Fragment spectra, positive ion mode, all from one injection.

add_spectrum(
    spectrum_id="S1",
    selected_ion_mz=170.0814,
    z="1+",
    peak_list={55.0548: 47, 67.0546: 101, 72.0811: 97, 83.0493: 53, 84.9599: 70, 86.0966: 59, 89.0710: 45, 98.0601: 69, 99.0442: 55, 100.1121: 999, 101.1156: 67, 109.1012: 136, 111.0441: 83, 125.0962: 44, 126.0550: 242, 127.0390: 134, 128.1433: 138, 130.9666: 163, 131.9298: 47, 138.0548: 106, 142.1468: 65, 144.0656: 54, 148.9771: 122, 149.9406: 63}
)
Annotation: Tentative composition C8H12NO3+. This scan alone may not settle the call. Some main peaks are unassigned, so the spectrum may be mixed. RT 0.1 min.

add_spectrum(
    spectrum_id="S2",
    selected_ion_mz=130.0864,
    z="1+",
    peak_list={55.0547: (219, "C4H7+ loss of C2H5NO2"), 57.0340: (201, "C3H5O+ loss of C3H7NO"), 57.0704: (115, "C4H9+ loss of C2H3NO2"), 60.0449: (181, "C2H6NO+ loss of C4H6O"), 67.0546: (377, "C5H7+ loss of CH5NO2"), 69.0703: (113, "C5H9+ loss of CH3NO2"), 71.0495: (164, "C4H7O+ loss of C2H5NO"), 71.9296: 246, 72.9375: 141, 74.0967: (140, "C4H12N+ loss of C2O2"), 83.0494: (439, "C5H7O+ loss of CH5NO"), 84.0445: (522, "C4H6NO+ loss of C2H6O"), 84.0810: (557, "C5H10N+ loss of CH2O2"), 85.0286: (193, "C4H5O2+ loss of C2H7N"), 85.0649: (205, "C5H9O+ loss of CH3NO"), 88.0758: (254, "C4H10NO+ loss of C2H2O"), 88.9527: 800, 89.9399: 465, 97.0076: 387, 101.0597: (132, "C5H9O2+ loss of CH3N"), 102.0914: (205, "C5H12NO+ loss of CO"), 107.9504: 761, 111.0441: 122, 112.0758: (364, "C6H10NO+ loss of H2O"), 113.0597: (152, "C6H9O2+ loss of NH3"), 113.9637: 136, 125.9610: 319, 130.0864: (999, "C6H12NO2+ (precursor)")}
)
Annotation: Likely formula C6H11NO2 ([M+H]+, ion C6H12NO2+). RT 0.1 min.

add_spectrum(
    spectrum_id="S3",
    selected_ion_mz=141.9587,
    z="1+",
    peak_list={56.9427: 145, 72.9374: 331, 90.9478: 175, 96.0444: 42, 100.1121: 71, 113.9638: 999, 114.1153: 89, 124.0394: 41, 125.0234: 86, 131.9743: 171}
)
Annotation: Reads as inorganic or metal-containing ion. RT 0.2 min.

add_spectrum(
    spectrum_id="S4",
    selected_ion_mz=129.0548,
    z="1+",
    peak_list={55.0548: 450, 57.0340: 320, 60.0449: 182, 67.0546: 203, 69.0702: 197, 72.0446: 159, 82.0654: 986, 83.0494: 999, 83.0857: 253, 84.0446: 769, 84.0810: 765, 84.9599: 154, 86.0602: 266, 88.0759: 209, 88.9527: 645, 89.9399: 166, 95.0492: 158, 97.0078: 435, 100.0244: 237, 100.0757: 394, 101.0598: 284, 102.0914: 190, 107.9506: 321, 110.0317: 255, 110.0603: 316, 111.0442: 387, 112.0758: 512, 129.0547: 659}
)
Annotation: Mass differences fit H2O to 111.0442, CO to 101.0598, CH2O2 to 83.0494, C2H2O3 to 55.0548. Fragments with one fitting formula: 111.0442 C6H7O2+, 101.0598 C5H9O2+, 95.0492 C6H7O+, 84.0446 C4H6NO+, 83.0494 C5H7O+, 72.0446 C3H6NO+, 69.0702 C5H9+, 67.0546 C5H7+, 60.0449 C2H6NO+, 57.0340 C3H5O+, 55.0548 C4H7+. Commonly read as 84.0446 (glutamate or glutamine fragment), though other structures fit. RT 0.2 min.

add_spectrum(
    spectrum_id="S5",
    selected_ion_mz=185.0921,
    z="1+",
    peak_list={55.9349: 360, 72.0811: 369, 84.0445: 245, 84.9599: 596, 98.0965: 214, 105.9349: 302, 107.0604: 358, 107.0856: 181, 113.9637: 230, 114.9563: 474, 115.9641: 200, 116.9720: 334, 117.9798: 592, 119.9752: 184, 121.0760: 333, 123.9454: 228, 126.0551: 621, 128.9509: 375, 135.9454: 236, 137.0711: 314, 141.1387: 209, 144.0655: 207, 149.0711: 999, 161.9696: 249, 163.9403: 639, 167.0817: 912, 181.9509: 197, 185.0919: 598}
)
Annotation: The ion is C8H13N2O3+. RT 0.2 min.

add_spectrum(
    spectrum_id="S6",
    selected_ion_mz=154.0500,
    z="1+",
    peak_list={58.0657: 88, 59.0734: 62, 67.0547: (150, "C5H7+ loss of C2HNO3"), 68.0499: (68, "C4H6N+ loss of C3H2O3"), 80.0497: (268, "C5H6N+ loss of C2H2O3"), 81.0337: (181, "C5H5O+ loss of C2H3NO2"), 81.0701: 69, 83.0494: (47, "C5H7O+ loss of C2HNO2"), 95.0856: 63, 96.0810: 51, 98.0603: (58, "C5H8NO+ loss of C2O2"), 107.0605: 123, 108.0445: (999, "C6H6NO+ loss of CH2O2"), 108.0808: 140, 109.0285: (108, "C6H5O2+ loss of CH3NO"), 109.0478: 71, 109.0649: 52, 109.1013: 72, 110.0601: (69, "C6H8NO+ loss of CO2"), 125.0711: 264, 126.0551: (807, "C6H8NO2+ loss of CO"), 126.0915: 43, 127.0584: 67, 135.0916: 59, 136.0758: 199, 149.9616: 48, 154.0502: (82, "C7H8NO3+ (precursor)")}
)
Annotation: Likely formula C7H7NO3 ([M+H]+, ion C7H8NO3+). RT 0.2 min.

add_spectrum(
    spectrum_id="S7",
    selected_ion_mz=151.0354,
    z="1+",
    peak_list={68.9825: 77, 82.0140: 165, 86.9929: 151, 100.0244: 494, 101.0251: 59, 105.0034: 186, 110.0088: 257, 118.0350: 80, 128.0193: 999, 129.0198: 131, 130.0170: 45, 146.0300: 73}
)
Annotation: Probably not a sample metabolite as such: magnesium adduct ion, MgC5H7N2O2+. RT 0.2 min.

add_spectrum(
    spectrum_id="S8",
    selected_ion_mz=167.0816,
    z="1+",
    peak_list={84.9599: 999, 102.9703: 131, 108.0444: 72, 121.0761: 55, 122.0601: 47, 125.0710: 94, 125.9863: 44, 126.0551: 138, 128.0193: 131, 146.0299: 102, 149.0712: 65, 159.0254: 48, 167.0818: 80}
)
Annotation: Likely formula C8H10N2O2 ([M+H]+, ion C8H11N2O2+). Some main peaks are unassigned, so the spectrum may be mixed. RT 0.2 min.

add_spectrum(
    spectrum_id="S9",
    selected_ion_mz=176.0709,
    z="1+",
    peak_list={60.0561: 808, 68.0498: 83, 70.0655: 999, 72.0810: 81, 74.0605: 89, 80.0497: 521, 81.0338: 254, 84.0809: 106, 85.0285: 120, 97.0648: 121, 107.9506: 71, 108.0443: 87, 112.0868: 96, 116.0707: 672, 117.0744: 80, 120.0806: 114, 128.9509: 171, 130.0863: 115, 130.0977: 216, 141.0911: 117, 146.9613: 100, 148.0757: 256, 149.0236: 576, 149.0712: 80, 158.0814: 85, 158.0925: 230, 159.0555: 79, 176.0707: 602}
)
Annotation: The ion is C10H10NO2+. This scan alone may not settle the call. RT 0.2 min.

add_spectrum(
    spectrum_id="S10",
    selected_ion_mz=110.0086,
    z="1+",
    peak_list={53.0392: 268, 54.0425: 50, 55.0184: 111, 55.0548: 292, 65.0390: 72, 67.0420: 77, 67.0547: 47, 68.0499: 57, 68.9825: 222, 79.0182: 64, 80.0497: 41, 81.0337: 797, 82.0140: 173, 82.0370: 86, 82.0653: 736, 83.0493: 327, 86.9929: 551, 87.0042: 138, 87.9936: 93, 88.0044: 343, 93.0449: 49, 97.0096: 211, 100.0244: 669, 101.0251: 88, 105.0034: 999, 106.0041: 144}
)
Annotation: Probably not a sample metabolite as such: magnesium adduct ion, MgC3H4NO2+. RT 0.2 min.

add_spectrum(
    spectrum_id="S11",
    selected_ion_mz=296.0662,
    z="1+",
    peak_list={86.0966: (152, "C5H12N+"), 104.1071: (999, "C5H14NO+ choline"), 105.1104: 61, 236.9928: (266, "C5H11KO6P+ loss of C3H9N"), 296.0663: (269, "C8H20KNO6P+ (precursor)")}
)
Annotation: Likely Glycero-3-phosphocholine, C[N+](C)(C)CCOP(=O)([O-])OCC(O)CO (C8H20NO6P, [M+K]+). RT 0.3 min.
Structure candidates for C8H20NO6P [M+K]+, most likely first: 0.87 Glycero-3-phosphocholine, C[N+](C)(C)CCOP(=O)([O-])OCC(O)CO; 0.13 something else

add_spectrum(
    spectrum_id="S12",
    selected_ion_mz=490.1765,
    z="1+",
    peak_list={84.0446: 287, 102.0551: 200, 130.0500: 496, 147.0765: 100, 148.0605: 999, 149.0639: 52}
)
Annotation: Probably not a sample metabolite as such: magnesium adduct ion, MgC17H30N4O11+. RT 0.3 min.

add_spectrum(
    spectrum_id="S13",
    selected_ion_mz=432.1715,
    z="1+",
    peak_list={61.0289: (153, "C2H5O2+"), 73.0287: (51, "C3H5O2+"), 85.0286: (516, "C4H5O2+"), 90.0550: 999, 91.0390: (324, "C3H7O3+"), 97.0285: (203, "C5H5O2+"), 127.0391: (282, "C6H7O3+"), 145.0497: (427, "C6H9O4+"), 163.0602: (383, "C6H11O5+")}
)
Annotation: Tentative composition C15H30NO13+. RT 0.3 min.

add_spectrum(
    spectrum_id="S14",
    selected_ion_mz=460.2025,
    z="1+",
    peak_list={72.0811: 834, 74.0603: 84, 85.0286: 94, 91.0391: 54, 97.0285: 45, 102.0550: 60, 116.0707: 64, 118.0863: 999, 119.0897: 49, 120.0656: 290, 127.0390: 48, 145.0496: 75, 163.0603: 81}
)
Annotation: Candidate ion formulas, none certain: C17H34NO13+, score 0.83. Under C17H34NO13+: assigned ions: 163.0603 C6H11O5+, 145.0496 C6H9O4+, 127.0390 C6H7O3+, 97.0285 C5H5O2+, 91.0391 C3H7O3+, 85.0286 C4H5O2+. RT 0.3 min.

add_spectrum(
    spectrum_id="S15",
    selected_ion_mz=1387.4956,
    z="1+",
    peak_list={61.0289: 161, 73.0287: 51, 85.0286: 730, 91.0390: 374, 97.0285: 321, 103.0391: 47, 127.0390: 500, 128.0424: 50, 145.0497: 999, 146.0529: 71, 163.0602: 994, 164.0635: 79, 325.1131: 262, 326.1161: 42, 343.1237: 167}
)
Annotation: Fragments with one fitting formula: 163.0602 C6H11O5+, 145.0497 C6H9O4+, 127.0390 C6H7O3+, 97.0285 C5H5O2+, 91.0390 C3H7O3+, 85.0286 C4H5O2+, 73.0287 C3H5O2+, 61.0289 C2H5O2+. Commonly read as 163.0602 (hexose oxonium), though other structures fit. RT 0.3 min.

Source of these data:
Organism or sample type: Homo sapiens
Instrument: Q Exactive
Material: human milk
